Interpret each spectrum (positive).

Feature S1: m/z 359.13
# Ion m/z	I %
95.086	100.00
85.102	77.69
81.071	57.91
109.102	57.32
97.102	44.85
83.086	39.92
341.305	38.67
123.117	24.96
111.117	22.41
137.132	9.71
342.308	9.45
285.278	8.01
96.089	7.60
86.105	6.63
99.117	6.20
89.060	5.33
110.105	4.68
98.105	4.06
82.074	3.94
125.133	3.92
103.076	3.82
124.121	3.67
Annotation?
By mass alone: 123.117 C9H15+, 111.117 C8H15+, 109.102 C8H13+, 99.117 C7H15+, 97.102 C7H13+, 95.086 C7H11+, 89.060 C4H9O2+, 85.102 C6H13+, 83.086 C6H11+, 81.071 C6H9+. Observed at 43.4 min.

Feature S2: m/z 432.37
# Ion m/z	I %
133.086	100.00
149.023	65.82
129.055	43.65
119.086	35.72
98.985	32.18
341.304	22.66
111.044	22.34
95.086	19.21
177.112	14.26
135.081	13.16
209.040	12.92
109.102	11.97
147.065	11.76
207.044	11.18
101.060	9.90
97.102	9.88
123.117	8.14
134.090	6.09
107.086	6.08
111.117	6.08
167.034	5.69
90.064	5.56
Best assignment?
By mass alone: 123.117 C9H15+, 119.086 C9H11+, 111.117 C8H15+, 111.044 C6H7O2+, 109.102 C8H13+, 107.086 C8H11+, 101.060 C5H9O2+, 97.102 C7H13+, 95.086 C7H11+. Observed at 43.4 min.

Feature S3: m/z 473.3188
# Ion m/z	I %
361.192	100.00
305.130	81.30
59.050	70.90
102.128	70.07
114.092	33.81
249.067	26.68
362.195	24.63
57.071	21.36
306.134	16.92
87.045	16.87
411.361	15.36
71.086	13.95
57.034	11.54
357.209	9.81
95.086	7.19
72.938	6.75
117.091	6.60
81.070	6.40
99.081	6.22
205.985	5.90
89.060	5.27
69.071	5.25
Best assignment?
By mass alone: 117.091 C6H13O2+, 114.092 C6H12NO+, 102.128 C6H16N+, 99.081 C6H11O+, 95.086 C7H11+, 89.060 C4H9O2+, 87.045 C4H7O2+, 81.070 C6H9+, 71.086 C5H11+, 69.071 C5H9+, 59.050 C3H7O+, 57.071 C4H9+, 57.034 C3H5O+. Observed at 43.5 min.

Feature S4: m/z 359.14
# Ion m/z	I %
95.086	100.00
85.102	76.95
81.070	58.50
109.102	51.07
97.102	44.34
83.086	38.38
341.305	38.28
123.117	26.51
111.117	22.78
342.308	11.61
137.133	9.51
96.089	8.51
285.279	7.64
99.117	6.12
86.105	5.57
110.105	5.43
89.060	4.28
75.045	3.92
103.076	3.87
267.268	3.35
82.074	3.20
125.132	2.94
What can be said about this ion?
By mass alone: 123.117 C9H15+, 111.117 C8H15+, 109.102 C8H13+, 99.117 C7H15+, 97.102 C7H13+, 95.086 C7H11+, 85.102 C6H13+, 83.086 C6H11+, 81.070 C6H9+. Observed at 43.5 min.

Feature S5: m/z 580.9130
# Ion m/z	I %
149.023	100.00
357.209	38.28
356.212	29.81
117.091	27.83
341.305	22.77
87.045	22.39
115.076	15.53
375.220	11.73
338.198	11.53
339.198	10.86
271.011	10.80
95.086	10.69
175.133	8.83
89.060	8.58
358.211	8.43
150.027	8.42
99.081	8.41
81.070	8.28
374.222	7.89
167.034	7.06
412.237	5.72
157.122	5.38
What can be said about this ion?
By mass alone: 117.091 C6H13O2+, 115.076 C6H11O2+, 99.081 C6H11O+, 95.086 C7H11+, 89.060 C4H9O2+, 87.045 C4H7O2+, 81.070 C6H9+. Observed at 43.5 min.

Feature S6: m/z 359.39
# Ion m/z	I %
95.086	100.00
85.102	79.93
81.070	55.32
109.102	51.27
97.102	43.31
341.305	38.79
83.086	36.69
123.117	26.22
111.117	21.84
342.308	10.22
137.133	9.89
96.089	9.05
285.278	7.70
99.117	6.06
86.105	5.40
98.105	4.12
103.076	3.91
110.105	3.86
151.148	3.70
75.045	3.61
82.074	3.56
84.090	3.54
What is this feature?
By mass alone: 123.117 C9H15+, 111.117 C8H15+, 109.102 C8H13+, 99.117 C7H15+, 97.102 C7H13+, 95.086 C7H11+, 85.102 C6H13+, 83.086 C6H11+, 81.070 C6H9+. Observed at 43.6 min.

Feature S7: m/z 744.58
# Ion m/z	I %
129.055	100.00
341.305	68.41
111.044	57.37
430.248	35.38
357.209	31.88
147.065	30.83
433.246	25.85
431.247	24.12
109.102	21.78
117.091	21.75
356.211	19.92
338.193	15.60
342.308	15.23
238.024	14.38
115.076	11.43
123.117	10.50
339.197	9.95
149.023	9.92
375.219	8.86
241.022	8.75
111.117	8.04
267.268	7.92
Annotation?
By mass alone: 123.117 C9H15+, 117.091 C6H13O2+, 115.076 C6H11O2+, 111.117 C8H15+, 111.044 C6H7O2+, 109.102 C8H13+. Observed at 43.6 min.

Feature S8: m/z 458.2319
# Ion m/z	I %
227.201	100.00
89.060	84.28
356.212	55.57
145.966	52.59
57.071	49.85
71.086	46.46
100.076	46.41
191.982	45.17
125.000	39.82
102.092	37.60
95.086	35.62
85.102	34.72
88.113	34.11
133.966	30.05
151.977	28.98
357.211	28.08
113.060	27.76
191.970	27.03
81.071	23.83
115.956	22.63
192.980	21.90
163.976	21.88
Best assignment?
By mass alone: 113.060 C6H9O2+, 102.092 C5H12NO+, 100.076 C5H10NO+, 95.086 C7H11+, 89.060 C4H9O2+, 88.113 C5H14N+, 85.102 C6H13+, 81.071 C6H9+, 71.086 C5H11+, 57.071 C4H9+. Often a marker: 89.060 (polyethylene glycol unit); isomers are possible. Observed at 43.6 min.

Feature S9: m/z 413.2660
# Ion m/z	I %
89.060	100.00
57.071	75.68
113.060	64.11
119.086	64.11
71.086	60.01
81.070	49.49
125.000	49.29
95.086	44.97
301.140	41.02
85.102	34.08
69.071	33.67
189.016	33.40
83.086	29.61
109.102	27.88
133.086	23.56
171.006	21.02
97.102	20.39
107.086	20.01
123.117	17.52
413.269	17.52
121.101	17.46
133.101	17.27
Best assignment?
By mass alone: 123.117 C9H15+, 121.101 C9H13+, 119.086 C9H11+, 113.060 C6H9O2+, 109.102 C8H13+, 107.086 C8H11+, 97.102 C7H13+, 95.086 C7H11+, 89.060 C4H9O2+, 85.102 C6H13+, 83.086 C6H11+, 81.070 C6H9+, 71.086 C5H11+, 69.071 C5H9+, 57.071 C4H9+. Often a marker: 89.060 (polyethylene glycol unit); isomers are possible. Observed at 43.6 min.

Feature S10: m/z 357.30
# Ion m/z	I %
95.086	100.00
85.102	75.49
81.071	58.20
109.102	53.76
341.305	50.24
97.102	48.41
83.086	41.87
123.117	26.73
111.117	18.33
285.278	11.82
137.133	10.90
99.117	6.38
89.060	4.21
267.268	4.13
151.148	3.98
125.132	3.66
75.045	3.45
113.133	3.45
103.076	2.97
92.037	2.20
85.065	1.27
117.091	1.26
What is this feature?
By mass alone: 137.133 C10H17+, 123.117 C9H15+, 111.117 C8H15+, 109.102 C8H13+, 99.117 C7H15+, 97.102 C7H13+, 95.086 C7H11+, 85.102 C6H13+, 83.086 C6H11+, 81.071 C6H9+. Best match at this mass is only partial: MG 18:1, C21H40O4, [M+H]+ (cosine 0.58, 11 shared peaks). Observed at 43.6 min.

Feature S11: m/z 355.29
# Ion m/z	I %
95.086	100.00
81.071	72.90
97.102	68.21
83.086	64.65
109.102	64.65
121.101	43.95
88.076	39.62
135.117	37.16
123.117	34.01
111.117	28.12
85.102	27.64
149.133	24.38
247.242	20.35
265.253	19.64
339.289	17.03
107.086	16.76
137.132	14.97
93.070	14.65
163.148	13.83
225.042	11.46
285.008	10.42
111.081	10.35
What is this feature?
By mass alone: 149.133 C11H17+, 123.117 C9H15+, 121.101 C9H13+, 111.117 C8H15+, 111.081 C7H11O+, 109.102 C8H13+, 107.086 C8H11+, 97.102 C7H13+, 95.086 C7H11+, 93.070 C7H9+, 88.076 C4H10NO+, 85.102 C6H13+, 83.086 C6H11+, 81.071 C6H9+. Observed at 43.6 min.

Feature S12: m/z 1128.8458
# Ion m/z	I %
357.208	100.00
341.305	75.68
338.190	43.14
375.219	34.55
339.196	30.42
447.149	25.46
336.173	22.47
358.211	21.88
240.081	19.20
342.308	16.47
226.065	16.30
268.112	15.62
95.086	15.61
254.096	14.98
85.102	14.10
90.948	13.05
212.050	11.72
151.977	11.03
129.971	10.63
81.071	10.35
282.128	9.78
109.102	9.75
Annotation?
By mass alone: 109.102 C8H13+, 95.086 C7H11+, 85.102 C6H13+, 81.071 C6H9+. Observed at 43.7 min.

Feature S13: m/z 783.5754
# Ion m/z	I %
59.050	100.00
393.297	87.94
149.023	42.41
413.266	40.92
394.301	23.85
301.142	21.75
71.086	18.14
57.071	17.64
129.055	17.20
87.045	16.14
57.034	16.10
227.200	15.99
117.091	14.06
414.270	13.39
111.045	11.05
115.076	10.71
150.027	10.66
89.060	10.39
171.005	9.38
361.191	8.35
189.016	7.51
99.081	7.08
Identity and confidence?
By mass alone: 117.091 C6H13O2+, 115.076 C6H11O2+, 111.045 C6H7O2+, 99.081 C6H11O+, 89.060 C4H9O2+, 87.045 C4H7O2+, 71.086 C5H11+, 59.050 C3H7O+, 57.071 C4H9+. Observed at 43.7 min.

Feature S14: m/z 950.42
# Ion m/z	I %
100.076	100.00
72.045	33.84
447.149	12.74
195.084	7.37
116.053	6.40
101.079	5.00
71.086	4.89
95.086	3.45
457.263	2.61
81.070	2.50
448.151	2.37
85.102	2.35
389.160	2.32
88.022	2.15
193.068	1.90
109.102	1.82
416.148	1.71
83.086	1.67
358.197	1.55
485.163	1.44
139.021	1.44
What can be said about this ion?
By mass alone: 100.076 C5H10NO+, 72.045 C3H6NO+. Observed at 43.7 min.

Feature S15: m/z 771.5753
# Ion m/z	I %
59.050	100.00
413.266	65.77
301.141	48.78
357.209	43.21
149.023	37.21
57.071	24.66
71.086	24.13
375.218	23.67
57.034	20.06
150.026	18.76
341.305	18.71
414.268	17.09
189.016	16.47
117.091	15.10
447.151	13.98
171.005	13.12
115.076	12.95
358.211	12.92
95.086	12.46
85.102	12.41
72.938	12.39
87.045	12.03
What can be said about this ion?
By mass alone: 117.091 C6H13O2+, 115.076 C6H11O2+, 95.086 C7H11+, 87.045 C4H7O2+, 85.102 C6H13+, 71.086 C5H11+, 59.050 C3H7O+, 57.071 C4H9+, 57.034 C3H5O+. Observed at 43.7 min.

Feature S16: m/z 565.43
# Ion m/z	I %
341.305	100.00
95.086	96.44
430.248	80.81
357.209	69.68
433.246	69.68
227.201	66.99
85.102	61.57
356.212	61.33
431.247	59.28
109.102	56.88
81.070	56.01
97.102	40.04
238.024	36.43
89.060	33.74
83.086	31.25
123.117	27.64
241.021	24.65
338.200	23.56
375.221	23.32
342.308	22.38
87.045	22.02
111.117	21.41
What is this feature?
By mass alone: 123.117 C9H15+, 111.117 C8H15+, 109.102 C8H13+, 97.102 C7H13+, 95.086 C7H11+, 89.060 C4H9O2+, 87.045 C4H7O2+, 85.102 C6H13+, 83.086 C6H11+, 81.070 C6H9+. Often a marker: 89.060 (polyethylene glycol unit); isomers are possible. Observed at 43.7 min.

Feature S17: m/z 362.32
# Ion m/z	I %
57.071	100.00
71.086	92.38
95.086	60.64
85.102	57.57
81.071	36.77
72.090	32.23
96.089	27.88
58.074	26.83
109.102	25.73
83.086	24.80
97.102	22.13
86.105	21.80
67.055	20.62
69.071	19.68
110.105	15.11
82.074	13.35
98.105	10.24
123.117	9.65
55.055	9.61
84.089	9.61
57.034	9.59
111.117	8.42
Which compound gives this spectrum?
By mass alone: 123.117 C9H15+, 111.117 C8H15+, 109.102 C8H13+, 97.102 C7H13+, 95.086 C7H11+, 85.102 C6H13+, 83.086 C6H11+, 81.071 C6H9+, 71.086 C5H11+, 69.071 C5H9+, 67.055 C5H7+, 57.071 C4H9+, 57.034 C3H5O+. Observed at 43.7 min.

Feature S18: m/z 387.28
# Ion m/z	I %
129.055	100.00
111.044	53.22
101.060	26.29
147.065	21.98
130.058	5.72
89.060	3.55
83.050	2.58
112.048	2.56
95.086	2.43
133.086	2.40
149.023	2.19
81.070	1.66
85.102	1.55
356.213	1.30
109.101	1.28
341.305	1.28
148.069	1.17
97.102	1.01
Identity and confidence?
By mass alone: 111.044 C6H7O2+, 101.060 C5H9O2+. Observed at 43.7 min.

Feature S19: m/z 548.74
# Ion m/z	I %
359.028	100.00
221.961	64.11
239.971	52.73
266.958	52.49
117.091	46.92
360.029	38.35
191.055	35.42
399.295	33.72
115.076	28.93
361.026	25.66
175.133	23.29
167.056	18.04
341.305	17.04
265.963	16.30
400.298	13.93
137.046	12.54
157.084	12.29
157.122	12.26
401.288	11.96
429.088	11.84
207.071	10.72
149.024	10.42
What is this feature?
By mass alone: 117.091 C6H13O2+, 115.076 C6H11O2+. Observed at 43.7 min.

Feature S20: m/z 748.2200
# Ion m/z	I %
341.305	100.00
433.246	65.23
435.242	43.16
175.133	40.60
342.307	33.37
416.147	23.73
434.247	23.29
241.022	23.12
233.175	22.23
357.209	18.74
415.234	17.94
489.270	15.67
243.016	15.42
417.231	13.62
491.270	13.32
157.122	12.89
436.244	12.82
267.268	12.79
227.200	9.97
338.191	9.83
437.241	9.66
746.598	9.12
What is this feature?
Not annotated. Observed at 43.7 min.

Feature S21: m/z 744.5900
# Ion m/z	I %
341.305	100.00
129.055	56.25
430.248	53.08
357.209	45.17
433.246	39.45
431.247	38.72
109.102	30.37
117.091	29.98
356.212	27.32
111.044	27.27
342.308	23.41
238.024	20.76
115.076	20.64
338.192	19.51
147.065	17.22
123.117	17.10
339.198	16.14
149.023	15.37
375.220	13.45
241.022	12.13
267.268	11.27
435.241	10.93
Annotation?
By mass alone: 123.117 C9H15+, 117.091 C6H13O2+, 115.076 C6H11O2+, 111.044 C6H7O2+, 109.102 C8H13+. Observed at 43.7 min.

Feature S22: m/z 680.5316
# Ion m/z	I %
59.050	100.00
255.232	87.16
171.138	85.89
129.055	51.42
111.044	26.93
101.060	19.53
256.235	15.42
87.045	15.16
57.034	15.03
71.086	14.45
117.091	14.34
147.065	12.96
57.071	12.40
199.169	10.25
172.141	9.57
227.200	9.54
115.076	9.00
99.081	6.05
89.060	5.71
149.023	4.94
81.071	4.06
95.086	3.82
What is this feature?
By mass alone: 117.091 C6H13O2+, 115.076 C6H11O2+, 111.044 C6H7O2+, 101.060 C5H9O2+, 99.081 C6H11O+, 89.060 C4H9O2+, 87.045 C4H7O2+, 71.086 C5H11+, 59.050 C3H7O+, 57.071 C4H9+, 57.034 C3H5O+. Observed at 43.8 min.

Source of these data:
Source: Theonella swinhoei
MS platform: Q Exactive
Preparation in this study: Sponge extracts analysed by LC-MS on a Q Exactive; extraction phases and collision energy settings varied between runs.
Data set: Theonella swinhoei (white chemotype)
